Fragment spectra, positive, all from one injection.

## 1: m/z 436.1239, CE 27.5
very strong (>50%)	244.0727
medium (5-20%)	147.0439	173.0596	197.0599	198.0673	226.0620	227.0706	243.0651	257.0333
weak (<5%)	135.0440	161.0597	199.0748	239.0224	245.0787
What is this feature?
Tentative composition C20H22NO10+. (p = 0.55).
Peaks: 147.0439 C9H7O2+; 173.0596 C11H9O2+; 197.0599 C13H9O2+; 198.0673 C13H10O2+•; 199.0748 C13H11O2+; 227.0706 C14H11O3+; 243.0651 C14H11O4+; 244.0727 C14H12O4+•

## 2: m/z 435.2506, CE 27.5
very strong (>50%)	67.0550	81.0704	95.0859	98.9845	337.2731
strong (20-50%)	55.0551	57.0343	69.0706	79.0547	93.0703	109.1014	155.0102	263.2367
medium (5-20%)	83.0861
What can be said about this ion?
Tentatively the lipid LPA 18:2 (C21H39O7P, [M+H]+). (p = 0.51).
Peaks: 55.0551 C4H7+; 57.0343 C3H5O+; 67.0550 C5H7+; 69.0706 C5H9+; 79.0547 C6H7+; 81.0704 C6H9+; 83.0861 C6H11+; 93.0703 C7H9+; 95.0859 C7H11+; 98.9845 H4O4P+; 109.1014 C8H13+; 155.0102 C3H8O5P+; 263.2367 C18H31O+; 337.2731 C21H37O3+ loss of H3PO4

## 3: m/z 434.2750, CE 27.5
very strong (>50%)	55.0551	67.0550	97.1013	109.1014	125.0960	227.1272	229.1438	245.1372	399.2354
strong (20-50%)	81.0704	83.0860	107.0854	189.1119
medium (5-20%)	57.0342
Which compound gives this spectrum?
Tentative composition C21H40NO8+.
Peaks: 55.0551 C4H7+; 57.0342 C3H5O+; 67.0550 C5H7+; 81.0704 C6H9+; 83.0860 C6H11+; 97.1013 C7H13+; 107.0854 C8H11+; 109.1014 C8H13+; 125.0960 C8H13O+; 189.1119 C9H17O4+; 227.1272 C12H19O4+; 229.1438 C12H21O4+

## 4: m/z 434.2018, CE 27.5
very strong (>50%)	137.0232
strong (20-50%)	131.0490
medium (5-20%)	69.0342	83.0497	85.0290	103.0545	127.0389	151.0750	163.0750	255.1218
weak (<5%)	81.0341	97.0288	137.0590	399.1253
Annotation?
Tentative composition C19H32NO10+. (p = 0.83).
Peaks: 69.0342 C4H5O+; 81.0341 C5H5O+; 83.0497 C5H7O+; 85.0290 C4H5O2+; 97.0288 C5H5O2+; 103.0545 C8H7+; 127.0389 C6H7O3+; 131.0490 C9H7O+; 137.0232 C7H5O3+; 137.0590 C8H9O2+; 151.0750 C9H11O2+; 163.0750 C10H11O2+

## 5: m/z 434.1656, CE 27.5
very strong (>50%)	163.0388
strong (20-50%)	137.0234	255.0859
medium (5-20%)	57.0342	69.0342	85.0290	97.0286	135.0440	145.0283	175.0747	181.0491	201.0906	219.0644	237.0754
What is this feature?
[M+NH4]+ of C18H24O11; a weak lead is Regaloside K, O=C(C=Cc1ccc(O)c(O)c1)OCC(CO)OC1OC(CO)C(O)C(O)C1O or something close to it. (p = 0.51).
Structure candidates for C18H24O11 [M+NH4]+, most likely first: Regaloside C, O=C(C=Cc1ccc(O)c(O)c1)OCC(O)COC1OC(CO)C(O)C(O)C1O: 0.22; Regaloside K, O=C(C=Cc1ccc(O)c(O)c1)OCC(CO)OC1OC(CO)C(O)C(O)C1O: 0.11; O=C(C=Cc1ccc(O)c(O)c1)OCC1OC(OCC(O)CO)C(O)C(O)C1O: 0.05; O=C(C=Cc1ccc(O)c(O)c1)OC(CO)COC1OC(CO)C(O)C(O)C1O: 0.05; not listed: 0.57
Peaks: 57.0342 C3H5O+; 69.0342 C4H5O+; 85.0290 C4H5O2+; 97.0286 C5H5O2+; 135.0440 C8H7O2+; 137.0234 C7H5O3+; 145.0283 C9H5O2+; 163.0388 C9H7O3+; 175.0747 C11H11O2+; 181.0491 C9H9O4+; 201.0906 C13H13O2+; 219.0644 C12H11O4+; 237.0754 C12H13O5+; 255.0859 C12H15O6+

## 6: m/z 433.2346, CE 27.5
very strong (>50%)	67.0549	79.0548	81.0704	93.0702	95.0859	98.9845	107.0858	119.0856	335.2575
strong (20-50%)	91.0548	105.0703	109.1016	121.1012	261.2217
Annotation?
Likely formula C21H37O7P ([M+H]+, ion C21H38O7P+). (p = 0.90).
Peaks: 67.0549 C5H7+; 79.0548 C6H7+; 81.0704 C6H9+; 91.0548 C7H7+; 93.0702 C7H9+; 95.0859 C7H11+; 98.9845 H4O4P+; 105.0703 C8H9+; 107.0858 C8H11+; 109.1016 C8H13+; 119.0856 C9H11+; 121.1012 C9H13+; 261.2217 C18H29O+; 335.2575 C21H35O3+ loss of H3PO4

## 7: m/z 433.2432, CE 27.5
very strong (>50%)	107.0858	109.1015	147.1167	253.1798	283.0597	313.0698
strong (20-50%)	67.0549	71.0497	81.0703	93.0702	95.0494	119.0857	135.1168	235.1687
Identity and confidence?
Likely formula C21H36O9 ([M+H]+, ion C21H37O9+). (p = 0.78).
Peaks: 67.0549 C5H7+; 71.0497 C4H7O+; 81.0703 C6H9+; 93.0702 C7H9+; 95.0494 C6H7O+; 107.0858 C8H11+; 109.1015 C8H13+; 119.0857 C9H11+; 135.1168 C10H15+; 147.1167 C11H15+; 235.1687 C15H23O2+; 253.1798 C15H25O3+

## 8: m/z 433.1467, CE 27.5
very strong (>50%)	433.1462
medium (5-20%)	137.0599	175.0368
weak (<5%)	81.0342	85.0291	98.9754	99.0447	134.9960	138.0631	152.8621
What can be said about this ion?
Tentative composition C20H26NaO9+. (p = 0.72).
Structure candidates for C20H26O9 [M+Na]+, most likely first: COc1cc(C(O)C(CO)Oc2ccc(C(O)C(O)CO)cc2OC)ccc1O: 0.27; CC(=O)OCC12C(C=C(C)C(=O)C1O)OC1C(OC(C)=O)CC(O)C2(C)C12CO2: 0.06; not listed: 0.67
Peaks: 81.0342 C5H5O+; 85.0291 C4H5O2+; 99.0447 C5H7O2+; 137.0599 C8H9O2+; 175.0368 C8H8NaO3+; 433.1462 C20H26NaO9+ precursor

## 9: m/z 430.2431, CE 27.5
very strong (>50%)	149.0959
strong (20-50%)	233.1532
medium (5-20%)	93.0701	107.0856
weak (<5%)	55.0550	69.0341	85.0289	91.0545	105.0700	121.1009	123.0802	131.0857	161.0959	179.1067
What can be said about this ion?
Tentative composition C21H36NO8+. (p = 0.51).
Peaks: 85.0289 C4H5O2+; 93.0701 C7H9+; 107.0856 C8H11+; 131.0857 C10H11+; 149.0959 C10H13O+; 161.0959 C11H13O+; 233.1532 C15H21O2+

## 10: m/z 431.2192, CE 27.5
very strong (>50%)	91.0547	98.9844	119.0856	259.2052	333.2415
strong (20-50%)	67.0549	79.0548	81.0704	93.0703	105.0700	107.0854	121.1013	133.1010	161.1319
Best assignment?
Probably LPA 18:4, C21H35O7P, as [M+H]+. (p = 0.80).
Peaks: 67.0549 C5H7+; 79.0548 C6H7+; 81.0704 C6H9+; 91.0547 C7H7+; 93.0703 C7H9+; 98.9844 H4O4P+; 105.0700 C8H9+; 107.0854 C8H11+; 119.0856 C9H11+; 121.1013 C9H13+; 133.1010 C10H13+; 161.1319 C12H17+; 259.2052 C18H27O+

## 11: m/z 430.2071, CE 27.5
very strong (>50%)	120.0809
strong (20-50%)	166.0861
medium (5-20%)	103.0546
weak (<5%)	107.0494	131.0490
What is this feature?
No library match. Candidate ion formulas, none certain: C20H32NO9+ 0.88. Top candidate: [M+NH4]+ of C20H28O9. Assuming C20H32NO9+: fragment formulas: 166.0861 C9H12NO2+, 103.0546 C8H7+.

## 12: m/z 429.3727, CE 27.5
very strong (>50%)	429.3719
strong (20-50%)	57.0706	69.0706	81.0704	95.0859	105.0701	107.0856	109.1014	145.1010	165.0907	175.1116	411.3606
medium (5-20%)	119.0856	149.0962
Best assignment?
Tentative composition C29H49O2+. (p = 0.60).
Structure candidates, most likely first: Cc1c(C)c2c(c(C)c1O)C=CC(C)(CCCC(C)CCCC(C)CCCC(C)C)O2 as [M+H]+: 0.20; Tocopherylquinone, CC1=C(C)C(=O)C(CCC(C)(O)CCCC(C)CCCC(C)CCCC(C)C)=C(C)C1=O as [M+H-H2O]+: 0.06; Cc1c(C)c2c(c(C)c1O)CCC(C)(CCCC(C)CCCC(C)CCCC(C)(C)O)O2 as [M+H-H2O]+: 0.04; not listed: 0.70
Peaks: 57.0706 C4H9+; 69.0706 C5H9+; 81.0704 C6H9+; 95.0859 C7H11+; 105.0701 C8H9+; 107.0856 C8H11+; 109.1014 C8H13+; 119.0856 C9H11+; 145.1010 C11H13+; 149.0962 C10H13O+; 165.0907 C10H13O2+; 175.1116 C12H15O+; 429.3719 C29H49O2+ precursor

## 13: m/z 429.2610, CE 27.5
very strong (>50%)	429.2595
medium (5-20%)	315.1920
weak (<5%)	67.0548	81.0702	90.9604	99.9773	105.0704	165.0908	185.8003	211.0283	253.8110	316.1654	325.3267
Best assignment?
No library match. No formula scored well. Fragments with one fitting formula: 105.0704 C8H9+, 81.0702 C6H9+, 67.0548 C5H7+.

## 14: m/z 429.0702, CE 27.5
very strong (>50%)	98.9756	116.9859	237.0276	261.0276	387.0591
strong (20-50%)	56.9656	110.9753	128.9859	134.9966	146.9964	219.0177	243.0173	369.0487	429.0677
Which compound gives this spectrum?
Likely calcium adduct ion: CaC16H21O11+. (p = 0.79).

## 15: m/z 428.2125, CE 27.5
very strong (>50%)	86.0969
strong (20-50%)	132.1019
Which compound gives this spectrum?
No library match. Candidate ion formulas, none certain: C17H34NO11+ 0.79. Fragments with one fitting formula: 132.1019 C6H14NO2+, 86.0969 C5H12N+. Commonly read as 86.0969 (leucine or isoleucine immonium), though other structures fit.

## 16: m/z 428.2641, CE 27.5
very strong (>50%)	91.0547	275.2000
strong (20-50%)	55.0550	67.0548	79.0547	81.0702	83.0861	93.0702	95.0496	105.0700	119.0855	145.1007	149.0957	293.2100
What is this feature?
Likely formula C22H34O7 ([M+NH4]+, ion C22H38NO7+). (p = 0.84).
Peaks: 55.0550 C4H7+; 67.0548 C5H7+; 79.0547 C6H7+; 81.0702 C6H9+; 83.0861 C6H11+; 91.0547 C7H7+; 93.0702 C7H9+; 95.0496 C6H7O+; 105.0700 C8H9+; 119.0855 C9H11+; 145.1007 C11H13+; 149.0957 C10H13O+; 275.2000 C18H27O2+

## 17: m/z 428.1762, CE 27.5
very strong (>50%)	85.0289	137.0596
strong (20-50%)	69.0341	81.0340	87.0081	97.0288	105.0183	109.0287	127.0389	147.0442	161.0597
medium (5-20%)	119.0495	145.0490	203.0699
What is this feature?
Likely formula C16H26O12 ([M+NH4]+, ion C16H30NO12+). (p = 0.83).
Structure candidates, most likely first: CC=CCC1(C2(OC3OC(CO)C(O)C(O)C3O)OC(CO)C(O)C2O)OO1 as [M+NH4]+: 0.15; CC=C1OC1OCC1(OC2OC(CO)C(O)C(O)C2O)OC(CO)C(O)C1O as [M+NH4]+: 0.08; C=C(C)CC1(C2(OC3OC(CO)C(O)C(O)C3O)OC(CO)C(O)C2O)OO1 as [M+NH4]+: 0.08; NCCOC1OC(CO)C(O)C(O)C1OC1OC(CCC(=O)O)C(O)C(O)C1O as [M+H]+: 0.07; C=C1COC1OCC1(OC2OC(CO)C(O)C(O)C2O)OC(CO)C(O)C1O as [M+NH4]+: 0.05; not listed: 0.57
Peaks: 69.0341 C4H5O+; 81.0340 C5H5O+; 85.0289 C4H5O2+; 87.0081 C3H3O3+; 97.0288 C5H5O2+; 105.0183 C3H5O4+; 109.0287 C6H5O2+; 119.0495 C8H7O+; 127.0389 C6H7O3+; 137.0596 C8H9O2+; 145.0490 C6H9O4+; 147.0442 C9H7O2+; 161.0597 C10H9O2+; 203.0699 C12H11O3+

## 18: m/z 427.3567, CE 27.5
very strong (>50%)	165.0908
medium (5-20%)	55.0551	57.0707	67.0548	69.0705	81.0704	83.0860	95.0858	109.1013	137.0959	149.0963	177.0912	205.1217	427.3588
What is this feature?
Likely formula C29H46O2 ([M+H]+, ion C29H47O2+). Class: Prenol lipids. (p = 0.85).
Structure candidates for C29H46O2 [M+H]+, most likely first: CC(C)=CCCC(C)=CCCC(C)CCCC1(C)CCc2c(C)c(O)c(C)c(C)c2O1: 0.49; not listed: 0.51
Peaks: 55.0551 C4H7+; 57.0707 C4H9+; 67.0548 C5H7+; 69.0705 C5H9+; 81.0704 C6H9+; 83.0860 C6H11+; 95.0858 C7H11+; 109.1013 C8H13+; 137.0959 C9H13O+; 149.0963 C10H13O+; 165.0908 C10H13O2+; 177.0912 C11H13O2+; 205.1217 C13H17O2+; 427.3588 C29H47O2+ precursor

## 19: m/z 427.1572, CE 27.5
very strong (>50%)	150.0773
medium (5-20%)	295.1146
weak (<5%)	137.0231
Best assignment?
Tentatively CC(O)C(NC(=O)N(C)c1ncnc2c1ncn2C1OC(CO)C(O)C1O)C(=O)O (C16H22N6O8, [M+H]+). Class: Purine nucleosides. (p = 0.51).
Structure candidates for C16H22N6O8 [M+H]+, most likely first: CC(O)C(NC(=O)N(C)c1ncnc2c1ncn2C1OC(CO)C(O)C1O)C(=O)O: 0.51; not listed: 0.49
Peaks: 137.0231 C7H5O3+; 150.0773 C6H8N5+; 295.1146 C11H15N6O4+

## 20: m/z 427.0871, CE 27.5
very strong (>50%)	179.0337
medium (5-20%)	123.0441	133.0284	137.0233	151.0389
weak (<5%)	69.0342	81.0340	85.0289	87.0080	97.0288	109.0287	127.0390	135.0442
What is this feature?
[M+H]+ of C18H18O12; a weak lead is O=C(O)CC(=O)OCC1OC(Oc2cc3ccc(=O)oc3cc2O)C(O)C(O)C1O or something close to it. Class: Coumarins and derivatives. (p = 0.53).
Structure candidates for C18H18O12 [M+H]+, most likely first: O=C(O)CC(=O)OCC1OC(Oc2cc3ccc(=O)oc3cc2O)C(O)C(O)C1O: 0.16; O=C(O)CC(=O)OCC1OC(Oc2c(O)ccc3ccc(=O)oc23)C(O)C(O)C1O (in silico): 0.06; O=C(O)CC(=O)OCC1OC(Oc2ccc3ccc(=O)oc3c2O)C(O)C(O)C1O (in silico): 0.06; not listed: 0.72
Peaks: 85.0289 C4H5O2+; 123.0441 C7H7O2+; 133.0284 C8H5O2+; 137.0233 C7H5O3+; 151.0389 C8H7O3+; 179.0337 C9H7O4+

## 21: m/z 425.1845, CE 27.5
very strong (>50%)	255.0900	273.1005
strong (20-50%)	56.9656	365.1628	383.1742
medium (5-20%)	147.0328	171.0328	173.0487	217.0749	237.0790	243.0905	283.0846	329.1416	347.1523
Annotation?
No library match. No formula scored well. Mass differences fit C2H2O to 383.1742, C2H4O2 to 365.1628.

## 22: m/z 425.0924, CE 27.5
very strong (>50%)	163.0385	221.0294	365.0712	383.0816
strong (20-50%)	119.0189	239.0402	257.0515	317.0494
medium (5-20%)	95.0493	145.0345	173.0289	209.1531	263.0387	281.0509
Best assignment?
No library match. No formula scored well. Mass differences fit C2H2O to 383.0816, C2H4O2 to 365.0712, C6H10O5 to 263.0387. Fragments with one fitting formula: 95.0493 C6H7O+.

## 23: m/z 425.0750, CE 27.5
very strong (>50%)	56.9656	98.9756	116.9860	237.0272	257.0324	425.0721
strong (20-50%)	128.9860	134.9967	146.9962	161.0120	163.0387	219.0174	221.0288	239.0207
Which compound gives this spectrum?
Likely calcium adduct ion: CaC17H21O10+. (p = 0.85).

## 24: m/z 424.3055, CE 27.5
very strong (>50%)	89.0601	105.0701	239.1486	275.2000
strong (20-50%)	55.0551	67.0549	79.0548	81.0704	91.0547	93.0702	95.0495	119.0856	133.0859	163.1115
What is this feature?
Tentative composition C24H42NO5+. (p = 0.87).
Peaks: 55.0551 C4H7+; 67.0549 C5H7+; 79.0548 C6H7+; 81.0704 C6H9+; 91.0547 C7H7+; 93.0702 C7H9+; 95.0495 C6H7O+; 105.0701 C8H9+; 119.0856 C9H11+; 163.1115 C11H15O+; 275.2000 C18H27O2+

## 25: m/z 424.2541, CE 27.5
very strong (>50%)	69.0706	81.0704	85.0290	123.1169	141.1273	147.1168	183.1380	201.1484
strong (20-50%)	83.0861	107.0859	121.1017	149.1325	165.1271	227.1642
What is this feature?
Likely formula C19H34O9 ([M+NH4]+, ion C19H38NO9+). (p = 0.77).
Peaks: 69.0706 C5H9+; 81.0704 C6H9+; 83.0861 C6H11+; 85.0290 C4H5O2+; 107.0859 C8H11+; 121.1017 C9H13+; 123.1169 C9H15+; 141.1273 C9H17O+; 147.1168 C11H15+; 149.1325 C11H17+; 165.1271 C11H17O+; 183.1380 C11H19O2+; 201.1484 C11H21O3+; 227.1642 C13H23O3+

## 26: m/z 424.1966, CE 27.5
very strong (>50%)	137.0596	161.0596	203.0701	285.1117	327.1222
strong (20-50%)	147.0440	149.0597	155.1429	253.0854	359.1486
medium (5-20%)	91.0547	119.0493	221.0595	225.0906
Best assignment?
Tentative composition C21H30NO8+. (p = 0.66).
Structure candidates for C21H26O8 [M+NH4]+, most likely first: COc1cc(C(O)C(CO)Oc2c(OC)cc(C=CCO)cc2OC)ccc1O: 0.31; COc1ccc(C(O)C(CO)Oc2c(OC)cc(C=CCO)cc2OC)cc1O: 0.06; not listed: 0.63
Peaks: 91.0547 C7H7+; 119.0493 C8H7O+; 137.0596 C8H9O2+; 147.0440 C9H7O2+; 149.0597 C9H9O2+; 155.1429 C10H19O+; 161.0596 C10H9O2+; 203.0701 C12H11O3+; 221.0595 C15H9O2+; 225.0906 C15H13O2+; 327.1222 C19H19O5+ loss of C2H11NO3; 359.1486 C20H23O6+ loss of CH7NO2

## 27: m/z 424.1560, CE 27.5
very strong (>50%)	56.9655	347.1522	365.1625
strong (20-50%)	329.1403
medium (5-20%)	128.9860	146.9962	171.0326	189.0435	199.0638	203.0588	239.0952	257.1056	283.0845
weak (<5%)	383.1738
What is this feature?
Likely iron adduct ion: FeC15H34N3O5S+. (p = 0.54).

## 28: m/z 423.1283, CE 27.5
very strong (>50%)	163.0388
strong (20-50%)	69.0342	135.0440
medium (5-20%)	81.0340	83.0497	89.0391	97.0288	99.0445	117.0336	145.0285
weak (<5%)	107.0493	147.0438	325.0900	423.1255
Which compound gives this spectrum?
[M+H-H2O]+ of C20H24O11; a weak lead is C=C(CCO)C(=O)OCC1OC(OC(=O)C=Cc2ccc(O)c(O)c2)C(O)C(O)C1O or something close to it. (p = 0.50).
Structure candidates for C20H24O11 [M+H-H2O]+, most likely first: C=C(CCO)C(=O)OCC1OC(OC(=O)C=Cc2ccc(O)c(O)c2)C(O)C(O)C1O: 0.41; not listed: 0.59
Peaks: 69.0342 C4H5O+; 81.0340 C5H5O+; 83.0497 C5H7O+; 89.0391 C7H5+; 97.0288 C5H5O2+; 99.0445 C5H7O2+; 117.0336 C8H5O+; 135.0440 C8H7O2+; 145.0285 C9H5O2+; 163.0388 C9H7O3+; 423.1255 C20H23O10+ precursor

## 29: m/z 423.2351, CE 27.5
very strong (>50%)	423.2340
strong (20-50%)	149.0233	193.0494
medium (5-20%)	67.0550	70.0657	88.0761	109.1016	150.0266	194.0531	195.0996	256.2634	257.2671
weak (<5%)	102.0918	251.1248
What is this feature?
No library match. No formula scored well. Fragments with one fitting formula: 109.1016 C8H13+, 102.0918 C5H12NO+, 88.0761 C4H10NO+, 70.0657 C4H8N+. Commonly read as 70.0657 (proline immonium), though other structures fit.

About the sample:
Study organism: Alsophila spinulosa
Instrument: Q Exactive
Dataset: Reference metabolome of Alsophila spinulosa, several tissues, redundant spectra removed
